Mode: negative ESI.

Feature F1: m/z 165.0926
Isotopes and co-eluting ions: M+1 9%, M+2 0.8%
    165.0935=100 [C10H13O2- (precursor)]
    121.0291=26 [C7H5O2- (loss of C3H8)]
    104.0256=26
    120.0464=22
    147.0796=15
    61.0304=10 [C2H5O2-]
Annotation: C10H13O2-; most likely C10H14O2 as [M-H]-. No structure assigned. Elutes at 3.5 min. Collision energy 15.
Candidates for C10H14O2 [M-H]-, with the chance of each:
6-hydroxy-6-propylcyclohexa-2,4-diene-1-carbaldehyde, CCCC1(O)C=CC=CC1C=O (21%)
4-(1-hydroxy-2-methylpropyl)phenol, CC(C)C(O)c1ccc(O)cc1 (in silico) (3%)
none of these (76%)

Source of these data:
Mass spectrometer: Waters SYNAPT G2-S
